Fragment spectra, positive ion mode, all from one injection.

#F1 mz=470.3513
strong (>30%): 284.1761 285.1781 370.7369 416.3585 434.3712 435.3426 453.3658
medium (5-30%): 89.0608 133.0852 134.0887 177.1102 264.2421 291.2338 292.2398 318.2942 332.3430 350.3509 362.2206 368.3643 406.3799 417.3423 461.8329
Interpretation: Formula: undetermined. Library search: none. RT 93 s.

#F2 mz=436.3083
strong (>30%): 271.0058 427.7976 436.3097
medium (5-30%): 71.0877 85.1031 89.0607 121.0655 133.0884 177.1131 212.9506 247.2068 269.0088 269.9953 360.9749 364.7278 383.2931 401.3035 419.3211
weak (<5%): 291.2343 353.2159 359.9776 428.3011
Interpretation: By mass alone: 121.0655 C8H9O+, 89.0607 C4H9O2+. Formula: undetermined. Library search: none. RT 73 s.

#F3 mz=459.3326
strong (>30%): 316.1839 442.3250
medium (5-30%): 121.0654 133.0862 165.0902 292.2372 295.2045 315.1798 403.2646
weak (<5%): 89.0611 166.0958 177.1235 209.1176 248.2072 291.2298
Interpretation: By mass alone: 133.0862 C6H13O3+, 121.0654 C8H9O+. Formula: undetermined. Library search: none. RT 88 s.

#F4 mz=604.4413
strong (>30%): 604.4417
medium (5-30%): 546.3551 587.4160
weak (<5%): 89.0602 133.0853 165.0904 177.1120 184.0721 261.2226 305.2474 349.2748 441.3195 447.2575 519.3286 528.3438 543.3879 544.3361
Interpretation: Best ion formula, uncertain: C32H62NO9+. RT 97 s.
Peak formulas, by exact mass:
- 165.0904: C10H13O2+
- 261.2226: C18H29O+
- 305.2474: C20H33O2+
- 441.3195: C25H45O6+
- 447.2575: C22H39O9+
- 587.4160: C32H59O9+ (NH3 lost)
- 604.4417: C32H62NO9+ (precursor)
Chance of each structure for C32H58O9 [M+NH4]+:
- CCCCCCCCCCc1ccc(OCCOCCOCCOCCOCCOCCOCCOCCO)cc1 (in silico) (17%)
- none of these (83%)

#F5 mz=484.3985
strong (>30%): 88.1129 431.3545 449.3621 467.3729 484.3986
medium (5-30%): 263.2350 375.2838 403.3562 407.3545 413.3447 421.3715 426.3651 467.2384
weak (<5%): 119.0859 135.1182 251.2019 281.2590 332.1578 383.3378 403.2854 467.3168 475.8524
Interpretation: Neutral losses: NH3 to 467.3729, H2O + NH3 to 449.3621. Tentative formulas, best first: C28H54NO5+ 0.90. If C28H54NO5+: peaks explained: 467.3729 C28H51O5+, 449.3621 C28H49O4+, 431.3545 C28H47O3+, 407.3545 C26H47O3+, 403.3562 C27H47O2+, 251.2019 C16H27O2+, 119.0859 C9H11+. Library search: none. RT 91 s.

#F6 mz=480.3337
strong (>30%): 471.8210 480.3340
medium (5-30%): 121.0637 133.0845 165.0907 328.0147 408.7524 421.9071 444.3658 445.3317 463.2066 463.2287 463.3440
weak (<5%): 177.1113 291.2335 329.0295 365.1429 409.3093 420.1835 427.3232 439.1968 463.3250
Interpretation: Formula: undetermined. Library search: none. RT 65 s.

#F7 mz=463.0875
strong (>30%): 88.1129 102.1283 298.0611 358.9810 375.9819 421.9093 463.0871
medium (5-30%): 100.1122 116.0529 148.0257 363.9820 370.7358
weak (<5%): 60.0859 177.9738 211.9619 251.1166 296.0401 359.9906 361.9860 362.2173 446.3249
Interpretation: By mass alone: 102.1283 C6H16N+, 100.1122 C6H14N+, 88.1129 C5H14N+. Formula: undetermined. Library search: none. RT 73 s.

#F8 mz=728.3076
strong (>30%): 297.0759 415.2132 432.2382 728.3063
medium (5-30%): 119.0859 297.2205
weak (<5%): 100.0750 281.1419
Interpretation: By mass alone: 119.0859 C9H11+. Tentative formulas, best first: C41H46NO11+ 0.37. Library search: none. RT 37 s.

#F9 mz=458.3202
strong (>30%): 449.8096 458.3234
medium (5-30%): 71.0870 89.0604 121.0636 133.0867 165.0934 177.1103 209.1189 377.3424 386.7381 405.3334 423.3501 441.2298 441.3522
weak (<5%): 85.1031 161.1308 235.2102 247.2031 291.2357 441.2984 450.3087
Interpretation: By mass alone: 133.0867 C6H13O3+, 89.0604 C4H9O2+. Formula: undetermined. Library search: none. RT 75 s.

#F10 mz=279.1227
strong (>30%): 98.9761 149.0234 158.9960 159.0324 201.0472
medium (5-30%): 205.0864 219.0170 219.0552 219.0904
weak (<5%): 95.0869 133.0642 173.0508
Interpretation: Best ion formula, uncertain: C15H19O5+. This spectrum alone may not be enough to confirm it. Some main peaks are unassigned, so the spectrum may be mixed. RT 44 s.

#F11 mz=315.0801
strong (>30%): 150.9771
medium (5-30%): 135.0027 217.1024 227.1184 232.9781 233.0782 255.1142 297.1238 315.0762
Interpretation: Best ion formula, uncertain: C10H16N2NaO8+. This spectrum alone may not be enough to confirm it. Some main peaks are unassigned, so the spectrum may be mixed. RT 21 s.

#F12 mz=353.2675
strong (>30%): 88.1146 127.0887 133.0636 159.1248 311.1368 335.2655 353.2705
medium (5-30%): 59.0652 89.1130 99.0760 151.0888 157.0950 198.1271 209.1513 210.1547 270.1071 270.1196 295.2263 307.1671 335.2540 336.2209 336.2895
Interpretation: Formula: undetermined. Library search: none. RT 52 s.

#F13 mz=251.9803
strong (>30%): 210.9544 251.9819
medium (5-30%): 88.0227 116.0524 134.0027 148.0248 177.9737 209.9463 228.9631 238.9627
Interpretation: Tentative formulas, best first: C6H6NO8S+ 0.12. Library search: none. RT 75 s.

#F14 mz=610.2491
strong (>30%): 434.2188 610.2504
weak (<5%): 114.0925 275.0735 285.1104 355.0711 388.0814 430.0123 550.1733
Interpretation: Likely formula C29H39NO13 ([M+H]+, ion C29H40NO13+). This scan alone may not settle the call. RT 23 s.
Peak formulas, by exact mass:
- 114.0925: C6H12NO+
- 434.2188: C23H32NO7+
- 610.2504: C29H40NO13+ (precursor)
Chance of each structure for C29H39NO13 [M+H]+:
- COc1c(C)c2c(c(OC3OC(C(=O)O)C(O)C(O)C3O)c1CC=C(C)CCC(=O)OCCN1CCOCC1)C(=O)OC2 (in silico) (19%)
- none of these (81%)

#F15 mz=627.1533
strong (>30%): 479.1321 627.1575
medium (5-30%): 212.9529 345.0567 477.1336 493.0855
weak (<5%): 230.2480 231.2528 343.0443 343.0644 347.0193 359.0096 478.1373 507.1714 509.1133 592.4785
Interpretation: Tentative formulas, best first: C21H32N4O16P+ 0.12. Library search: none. RT 53 s.

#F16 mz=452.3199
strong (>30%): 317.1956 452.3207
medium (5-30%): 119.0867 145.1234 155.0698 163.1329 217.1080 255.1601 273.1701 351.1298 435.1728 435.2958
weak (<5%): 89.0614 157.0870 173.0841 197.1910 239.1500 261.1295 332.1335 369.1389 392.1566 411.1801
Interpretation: Composition C22H46NO8+; not identified further. RT 52 s.

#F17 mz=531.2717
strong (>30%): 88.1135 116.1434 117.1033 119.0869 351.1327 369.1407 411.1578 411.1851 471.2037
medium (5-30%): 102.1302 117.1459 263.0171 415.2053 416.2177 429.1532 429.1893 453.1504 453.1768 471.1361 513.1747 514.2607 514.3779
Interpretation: By mass alone: 117.1033 C5H13N2O+, 116.1434 C7H18N+. Formula: undetermined. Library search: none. RT 42 s.

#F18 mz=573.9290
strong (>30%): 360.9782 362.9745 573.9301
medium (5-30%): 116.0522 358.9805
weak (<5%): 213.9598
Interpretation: Likely inorganic or metal-containing ion. RT 69 s.

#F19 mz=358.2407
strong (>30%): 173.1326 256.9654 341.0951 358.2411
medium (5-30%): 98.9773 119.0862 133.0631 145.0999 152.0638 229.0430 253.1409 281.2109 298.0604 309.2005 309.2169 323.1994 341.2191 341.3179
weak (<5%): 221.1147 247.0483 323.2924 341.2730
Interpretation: By mass alone: 119.0862 C9H11+. Formula: undetermined. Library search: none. RT 72 s.

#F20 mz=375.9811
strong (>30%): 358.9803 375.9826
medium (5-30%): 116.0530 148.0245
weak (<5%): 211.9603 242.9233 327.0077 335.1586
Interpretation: Formula: undetermined. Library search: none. RT 54 s.

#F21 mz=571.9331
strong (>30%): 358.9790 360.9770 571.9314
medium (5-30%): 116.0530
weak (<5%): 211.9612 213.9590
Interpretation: Likely inorganic or metal-containing ion. RT 66 s.

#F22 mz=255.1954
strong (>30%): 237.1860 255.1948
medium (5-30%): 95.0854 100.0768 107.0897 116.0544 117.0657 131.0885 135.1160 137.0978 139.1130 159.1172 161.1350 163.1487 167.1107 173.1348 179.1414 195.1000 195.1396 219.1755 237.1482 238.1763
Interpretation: Neutral losses: H2O to 237.1860, 2 H2O to 219.1755. By mass alone: 163.1487 C12H19+, 95.0854 C7H11+. Formula: undetermined. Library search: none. RT 31 s.

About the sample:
Sample origin: Homo sapiens
Clinical group: scleroderma, low risk of PAH
Material: plasma
Method: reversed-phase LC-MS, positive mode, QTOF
Treatment: peak exercise
Data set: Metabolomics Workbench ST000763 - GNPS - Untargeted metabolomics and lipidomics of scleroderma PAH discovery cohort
